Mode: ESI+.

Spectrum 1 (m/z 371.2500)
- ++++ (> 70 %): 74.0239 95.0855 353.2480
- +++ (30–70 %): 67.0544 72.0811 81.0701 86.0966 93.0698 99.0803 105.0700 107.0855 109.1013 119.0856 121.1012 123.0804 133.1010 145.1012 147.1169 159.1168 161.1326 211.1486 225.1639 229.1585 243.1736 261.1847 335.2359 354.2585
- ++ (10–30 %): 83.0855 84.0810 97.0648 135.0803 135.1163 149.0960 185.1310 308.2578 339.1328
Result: Low-mass fragments fit 161.1326 C12H17+, 159.1168 C12H15+, 147.1169 C11H15+, 145.1012 C11H13+, 135.1163 C10H15+, 119.0856 C9H11+, 109.1013 C8H13+, 107.0855 C8H11+, 105.0700 C8H9+, 95.0855 C7H11+, 93.0698 C7H9+, 86.0966 C5H12N+, 84.0810 C5H10N+, 83.0855 C6H11+, 81.0701 C6H9+, 74.0239 C2H4NO2+, 72.0811 C4H10N+, 67.0544 C5H7+. Possible markers: 86.0966 (leucine or isoleucine immonium), 84.0810 (lysine or pipecolate immonium). Observed at 3.5 min.

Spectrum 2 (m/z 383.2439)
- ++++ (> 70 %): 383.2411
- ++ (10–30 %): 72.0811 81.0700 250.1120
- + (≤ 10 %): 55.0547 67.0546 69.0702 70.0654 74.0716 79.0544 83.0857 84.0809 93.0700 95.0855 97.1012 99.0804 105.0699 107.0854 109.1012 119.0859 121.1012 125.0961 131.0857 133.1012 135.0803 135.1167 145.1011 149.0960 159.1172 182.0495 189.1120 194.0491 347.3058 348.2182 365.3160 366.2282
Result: Low-mass fragments fit 159.1172 C12H15+, 145.1011 C11H13+, 135.1167 C10H15+, 131.0857 C10H11+, 119.0859 C9H11+, 109.1012 C8H13+, 107.0854 C8H11+, 105.0699 C8H9+, 97.1012 C7H13+, 95.0855 C7H11+, 93.0700 C7H9+, 84.0809 C5H10N+, 83.0857 C6H11+, 81.0700 C6H9+, 79.0544 C6H7+, 74.0716 C2H8N3+, 72.0811 C4H10N+, 70.0654 C4H8N+, 69.0702 C5H9+, 67.0546 C5H7+, 55.0547 C4H7+. Possible markers: 84.0809 (lysine or pipecolate immonium), 70.0654 (proline immonium). Observed at 3.6 min.

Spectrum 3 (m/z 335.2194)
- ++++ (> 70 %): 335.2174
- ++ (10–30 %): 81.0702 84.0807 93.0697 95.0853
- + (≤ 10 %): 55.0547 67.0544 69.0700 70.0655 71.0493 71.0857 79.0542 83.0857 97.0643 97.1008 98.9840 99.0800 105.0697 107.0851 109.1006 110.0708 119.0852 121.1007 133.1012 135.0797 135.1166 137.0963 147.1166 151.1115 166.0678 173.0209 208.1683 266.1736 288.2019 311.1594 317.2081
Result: Formula candidates: C15H31N2O6+ (83% of fragment height). The first would be C15H30N2O6 as [M+H]+. If C15H31N2O6+: main product ions: 317.2081 C15H29N2O5+, 208.1683 C13H22NO+, 151.1115 C10H15O+, 147.1166 C11H15+, 137.0963 C9H13O+, 135.1166 C10H15+, 135.0797 C9H11O+, 119.0852 C9H11+, 109.1006 C8H13+, 107.0851 C8H11+, 105.0697 C8H9+, 99.0800 C6H11O+, 97.1008 C7H13+, 97.0643 C6H9O+, 95.0853 C7H11+, 93.0697 C7H9+, 84.0807 C5H10N+, 83.0857 C6H11+, 81.0702 C6H9+, 79.0542 C6H7+, 71.0857 C5H11+, 71.0493 C4H7O+, 70.0655 C4H8N+, 69.0700 C5H9+, 67.0544 C5H7+, 55.0547 C4H7+. Precursor loses H2O to 317.2081. Observed at 3.5 min.

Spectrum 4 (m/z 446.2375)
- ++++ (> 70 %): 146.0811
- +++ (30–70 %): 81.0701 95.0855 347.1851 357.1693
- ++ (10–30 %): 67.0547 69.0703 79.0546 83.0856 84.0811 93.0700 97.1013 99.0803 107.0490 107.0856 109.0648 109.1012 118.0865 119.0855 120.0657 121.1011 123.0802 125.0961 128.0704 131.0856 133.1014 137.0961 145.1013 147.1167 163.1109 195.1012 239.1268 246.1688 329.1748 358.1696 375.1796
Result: Formula candidates: C21H36NO9+ (100% of fragment height). If C21H36NO9+: fragments: 375.1796 C21H27O6+, 357.1693 C21H25O5+, 347.1851 C20H27O5+, 329.1748 C20H25O4+, 246.1688 C12H24NO4+, 239.1268 C13H19O4+, 195.1012 C11H15O3+, 163.1109 C11H15O+, 147.1167 C11H15+, 145.1013 C11H13+, 137.0961 C9H13O+, 131.0856 C10H11+, 125.0961 C8H13O+, 123.0802 C8H11O+, 119.0855 C9H11+, 109.1012 C8H13+, 109.0648 C7H9O+, 107.0856 C8H11+, 107.0490 C7H7O+, 99.0803 C6H11O+, 97.1013 C7H13+, 95.0855 C7H11+, 93.0700 C7H9+, 83.0856 C6H11+, 81.0701 C6H9+, 79.0546 C6H7+, 69.0703 C5H9+, 67.0547 C5H7+. Observed at 3.8 min.

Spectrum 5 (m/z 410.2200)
- ++++ (> 70 %): 81.0701 [C6H9+] 95.0855 [C7H11+] 193.1224 [C12H17O2+]
- +++ (30–70 %): 55.0545 [C4H7+] 67.0547 [C5H7+] 69.0699 [C5H9+] 71.0859 [C5H11+] 79.0540 [C6H7+] 83.0851 [C6H11+] 85.0645 [C5H9O+] 93.0700 [C7H9+] 99.0804 [C6H11O+] 105.0692 [C8H9+] 107.0858 [C8H11+] 109.1013 [C8H13+] 111.0798 [C7H11O+] 119.0858 [C9H11+] 121.1012 125.0961 [C8H13O+] 131.0848 [C10H11+] 133.1011 135.1157 145.1012 [C11H13+] 147.1160 [C11H15+] 194.1262 211.0938 223.0945 275.1974 277.2158
- ++ (10–30 %): 70.0651 83.0487 [C5H7O+] 91.0537 [C7H7+] 97.1007 [C7H13+] 159.1157 161.1312 197.0768
Result: Ion formula probably C18H36NO7S+. Observed at 3.8 min.

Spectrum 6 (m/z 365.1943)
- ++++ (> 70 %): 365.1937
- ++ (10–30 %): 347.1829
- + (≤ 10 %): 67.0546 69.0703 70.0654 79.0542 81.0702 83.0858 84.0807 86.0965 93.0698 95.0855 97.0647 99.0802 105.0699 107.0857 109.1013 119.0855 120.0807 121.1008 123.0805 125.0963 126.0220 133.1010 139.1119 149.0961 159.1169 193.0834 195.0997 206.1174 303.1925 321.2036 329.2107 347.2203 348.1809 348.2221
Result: Precursor loses H2O to 347.1829, CO2 to 321.2036. Low-mass fragments fit 159.1169 C12H15+, 120.0807 C8H10N+, 119.0855 C9H11+, 109.1013 C8H13+, 107.0857 C8H11+, 105.0699 C8H9+, 95.0855 C7H11+, 93.0698 C7H9+, 86.0965 C5H12N+, 84.0807 C5H10N+, 83.0858 C6H11+, 81.0702 C6H9+, 79.0542 C6H7+, 70.0654 C4H8N+, 69.0703 C5H9+, 67.0546 C5H7+. Possible markers: 84.0807 (lysine or pipecolate immonium). Observed at 3.5 min.

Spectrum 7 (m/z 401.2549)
- ++++ (> 70 %): 81.0701 [C6H9+] 95.0856 [C7H11+]
- +++ (30–70 %): 67.0546 [C5H7+] 109.1012 [C8H13+] 121.1012
- ++ (10–30 %): 55.0548 [C4H7+] 69.0702 [C5H9+] 71.0495 [C4H7O+] 79.0544 [C6H7+] 83.0858 [C6H11+] 85.0650 [C5H9O+] 91.0545 [C7H7+] 93.0699 [C7H9+] 97.0649 [C6H9O+] 97.1012 [C7H13+] 99.0806 [C6H11O+] 105.0699 [C8H9+] 107.0856 [C8H11+] 119.0856 [C9H11+] 123.1168 [C9H15+] 131.0857 [C10H11+] 133.1010 135.1167 [C10H15+] 137.1326 [C10H17+] 145.1012 [C11H13+] 147.1170 [C11H15+] 149.1326 [C11H17+] 159.1168 [C12H15+] 161.1325 [C12H17+] 243.2109 [C18H27+] 261.2211 [C18H29O+] 279.2314 [C18H31O2+] 347.2213 [C21H31O4+ (3 H2O lost)] 365.2333 [C21H33O5+ (2 H2O lost)] 383.2420 [C21H35O6+ (H2O lost)]
- + (≤ 10 %): 106.0651
Result: Likely formula C21H36O7 ([M+H]+, ion C21H37O7+). Observed at 3.9 min.

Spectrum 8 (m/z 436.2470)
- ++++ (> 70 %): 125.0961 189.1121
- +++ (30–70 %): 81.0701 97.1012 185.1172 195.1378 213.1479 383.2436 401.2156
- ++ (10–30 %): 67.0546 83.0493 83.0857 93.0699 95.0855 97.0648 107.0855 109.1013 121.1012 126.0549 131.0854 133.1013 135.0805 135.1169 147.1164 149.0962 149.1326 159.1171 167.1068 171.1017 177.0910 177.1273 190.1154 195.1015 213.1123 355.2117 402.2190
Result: Formula candidates: C27H34NO4+ (90% of fragment height). Low-mass fragments fit 159.1171 C12H15+, 149.1326 C11H17+, 147.1164 C11H15+, 135.1169 C10H15+, 131.0854 C10H11+, 109.1013 C8H13+, 107.0855 C8H11+, 97.1012 C7H13+, 95.0855 C7H11+, 93.0699 C7H9+, 83.0857 C6H11+, 81.0701 C6H9+, 67.0546 C5H7+. Observed at 3.6 min.

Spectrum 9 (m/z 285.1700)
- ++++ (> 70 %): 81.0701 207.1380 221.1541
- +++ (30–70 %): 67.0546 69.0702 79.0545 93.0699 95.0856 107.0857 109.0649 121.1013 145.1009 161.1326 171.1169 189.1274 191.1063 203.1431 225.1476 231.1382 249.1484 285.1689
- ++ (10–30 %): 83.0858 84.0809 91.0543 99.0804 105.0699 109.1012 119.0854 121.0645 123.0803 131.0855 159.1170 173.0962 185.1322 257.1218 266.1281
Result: Precursor loses 2 H2O to 249.1484, 3 H2O to 231.1382, CH2O2 + H2O to 221.1541. Low-mass fragments fit 161.1326 C12H17+, 119.0854 C9H11+, 109.1012 C8H13+, 107.0857 C8H11+, 105.0699 C8H9+, 95.0856 C7H11+, 93.0699 C7H9+, 91.0543 C7H7+, 84.0809 C5H10N+, 83.0858 C6H11+, 81.0701 C6H9+, 79.0545 C6H7+, 69.0702 C5H9+, 67.0546 C5H7+. Possible markers: 91.0543 (benzyl or tropylium), 84.0809 (lysine or pipecolate immonium). Observed at 3.4 min.

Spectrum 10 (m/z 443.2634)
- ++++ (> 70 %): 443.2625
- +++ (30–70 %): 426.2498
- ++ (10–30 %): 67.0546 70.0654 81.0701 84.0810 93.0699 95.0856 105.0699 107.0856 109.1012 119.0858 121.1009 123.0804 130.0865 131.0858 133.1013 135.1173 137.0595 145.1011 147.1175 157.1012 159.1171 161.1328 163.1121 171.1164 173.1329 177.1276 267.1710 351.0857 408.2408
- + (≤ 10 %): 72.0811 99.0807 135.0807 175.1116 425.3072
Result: Low-mass fragments fit 173.1329 C13H17+, 171.1164 C13H15+, 163.1121 C11H15O+, 161.1328 C12H17+, 159.1171 C12H15+, 157.1012 C12H13+, 147.1175 C11H15+, 145.1011 C11H13+, 135.1173 C10H15+, 135.0807 C9H11O+, 131.0858 C10H11+, 130.0865 C6H12NO2+, 119.0858 C9H11+, 109.1012 C8H13+, 107.0856 C8H11+, 105.0699 C8H9+, 95.0856 C7H11+, 93.0699 C7H9+, 84.0810 C5H10N+, 81.0701 C6H9+, 72.0811 C4H10N+, 70.0654 C4H8N+, 67.0546 C5H7+. Possible markers: 84.0810 (lysine or pipecolate immonium), 70.0654 (proline immonium). Observed at 3.6 min.

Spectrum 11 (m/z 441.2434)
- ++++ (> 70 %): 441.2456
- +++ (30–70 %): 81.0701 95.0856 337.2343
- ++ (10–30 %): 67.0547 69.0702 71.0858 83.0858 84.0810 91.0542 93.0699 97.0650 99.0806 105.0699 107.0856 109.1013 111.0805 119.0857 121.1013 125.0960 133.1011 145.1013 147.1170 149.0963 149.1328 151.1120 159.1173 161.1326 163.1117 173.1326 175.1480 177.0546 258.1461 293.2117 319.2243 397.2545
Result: Formula candidates: C18H37N2O10+ (100% of fragment height). Precursor loses CO2 to 397.2545. Low-mass fragments fit 173.1326 C13H17+, 161.1326 C12H17+, 159.1173 C12H15+, 151.1120 C10H15O+, 149.1328 C11H17+, 147.1170 C11H15+, 145.1013 C11H13+, 119.0857 C9H11+, 109.1013 C8H13+, 107.0856 C8H11+, 105.0699 C8H9+, 95.0856 C7H11+, 93.0699 C7H9+, 91.0542 C7H7+, 84.0810 C5H10N+, 83.0858 C6H11+, 81.0701 C6H9+, 71.0858 C5H11+, 69.0702 C5H9+, 67.0547 C5H7+. Possible markers: 91.0542 (benzyl or tropylium), 84.0810 (lysine or pipecolate immonium). Observed at 3.9 min.

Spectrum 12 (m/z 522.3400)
- ++++ (> 70 %): 522.3439 [precursor]
- ++ (10–30 %): 70.0655 81.0701 [C6H9+] 84.0809 86.0964 93.0700 [C7H9+] 95.0856 [C7H11+] 107.0856 [C8H11+] 109.1012 [C8H13+] 110.0714 119.0855 [C9H11+] 121.1013 122.0712 123.0796 [C8H11O+] 124.0870 133.1013 136.0759 145.1011 [C11H13+] 147.1169 [C11H15+] 159.1173 [C12H15+] 163.1118 [C11H15O+]
- + (≤ 10 %): 67.0547 [C5H7+] 95.0492 [C6H7O+] 105.0701 [C8H9+] 109.0650 [C7H9O+] 111.0805 [C7H11O+] 125.0965 [C8H13O+] 131.0858 [C10H11+] 135.1170 [C10H15+] 137.0963 [C9H13O+] 157.1017 [C12H13+] 161.1330 [C12H17+] 171.1175 [C13H15+] 173.1331 [C13H17+] 187.1484 [C14H19+] 227.1283 [C12H19O4+]
Result: Ion formula probably C29H48NO7+. Another ion of the same compound would help confirm this. Observed at 3.4 min.

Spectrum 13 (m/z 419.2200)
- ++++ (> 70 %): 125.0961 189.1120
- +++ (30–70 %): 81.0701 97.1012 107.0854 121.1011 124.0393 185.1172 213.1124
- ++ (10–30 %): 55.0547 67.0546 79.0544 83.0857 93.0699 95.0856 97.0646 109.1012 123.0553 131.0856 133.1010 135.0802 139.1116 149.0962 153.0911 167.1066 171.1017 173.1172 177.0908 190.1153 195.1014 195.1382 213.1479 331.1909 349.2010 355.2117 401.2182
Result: Formula candidates: C19H35N2O6S+ (96% of fragment height). Low-mass fragments fit 131.0856 C10H11+, 109.1012 C8H13+, 107.0854 C8H11+, 97.1012 C7H13+, 95.0856 C7H11+, 93.0699 C7H9+, 83.0857 C6H11+, 81.0701 C6H9+, 79.0544 C6H7+, 67.0546 C5H7+, 55.0547 C4H7+. Observed at 3.7 min.

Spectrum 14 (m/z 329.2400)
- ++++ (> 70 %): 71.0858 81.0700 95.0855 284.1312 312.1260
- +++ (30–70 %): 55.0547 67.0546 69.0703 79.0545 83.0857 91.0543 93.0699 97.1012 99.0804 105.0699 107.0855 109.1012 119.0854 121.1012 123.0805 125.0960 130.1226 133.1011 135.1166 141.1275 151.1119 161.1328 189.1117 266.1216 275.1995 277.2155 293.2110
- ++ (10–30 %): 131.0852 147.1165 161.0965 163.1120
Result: Low-mass fragments fit 119.0854 C9H11+, 109.1012 C8H13+, 107.0855 C8H11+, 105.0699 C8H9+, 97.1012 C7H13+, 95.0855 C7H11+, 93.0699 C7H9+, 91.0543 C7H7+, 83.0857 C6H11+, 81.0700 C6H9+, 79.0545 C6H7+, 71.0858 C5H11+, 69.0703 C5H9+, 67.0546 C5H7+, 55.0547 C4H7+. Possible markers: 91.0543 (benzyl or tropylium). Observed at 3.4 min.

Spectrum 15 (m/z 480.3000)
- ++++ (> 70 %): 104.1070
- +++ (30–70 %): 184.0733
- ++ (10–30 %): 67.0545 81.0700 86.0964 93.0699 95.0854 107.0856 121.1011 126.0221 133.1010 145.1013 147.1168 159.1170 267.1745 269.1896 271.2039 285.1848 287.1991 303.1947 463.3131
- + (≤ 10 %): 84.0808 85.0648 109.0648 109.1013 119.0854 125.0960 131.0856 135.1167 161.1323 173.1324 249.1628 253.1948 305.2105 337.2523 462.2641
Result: Low-mass fragments fit 173.1324 C13H17+, 161.1323 C12H17+, 159.1170 C12H15+, 147.1168 C11H15+, 145.1013 C11H13+, 135.1167 C10H15+, 131.0856 C10H11+, 119.0854 C9H11+, 109.1013 C8H13+, 107.0856 C8H11+, 104.1070 C5H14NO+, 95.0854 C7H11+, 93.0699 C7H9+, 86.0964 C5H12N+, 84.0808 C5H10N+, 81.0700 C6H9+, 67.0545 C5H7+. Possible markers: 104.1070 (choline). Observed at 3.8 min.

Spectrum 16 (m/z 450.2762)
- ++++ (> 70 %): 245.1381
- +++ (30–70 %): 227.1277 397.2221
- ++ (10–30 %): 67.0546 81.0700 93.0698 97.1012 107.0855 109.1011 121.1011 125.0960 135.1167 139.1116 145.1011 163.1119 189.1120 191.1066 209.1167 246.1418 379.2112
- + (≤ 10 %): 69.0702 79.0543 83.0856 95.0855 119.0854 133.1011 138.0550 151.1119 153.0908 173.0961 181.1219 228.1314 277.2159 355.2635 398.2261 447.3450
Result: Low-mass fragments fit 145.1011 C11H13+, 135.1167 C10H15+, 119.0854 C9H11+, 109.1011 C8H13+, 107.0855 C8H11+, 97.1012 C7H13+, 95.0855 C7H11+, 93.0698 C7H9+, 83.0856 C6H11+, 81.0700 C6H9+, 79.0543 C6H7+, 69.0702 C5H9+, 67.0546 C5H7+. Observed at 3.7 min.

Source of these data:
Sample origin: Mus musculus
Mass spectrometer: Q Exactive
Preparation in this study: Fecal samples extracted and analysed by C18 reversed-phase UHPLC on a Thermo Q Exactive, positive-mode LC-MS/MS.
Sample metadata: time: before sleep disruption; material: feces; treatment: sleep disruption; latitude and longitude as deposited: 42.06 N, 87.67 W; method: C18 RP UHPLC, Q Exactive, positive mode; medium: regular chow diet; strain: C57BL/6N
Data set: ONR MouseStudy
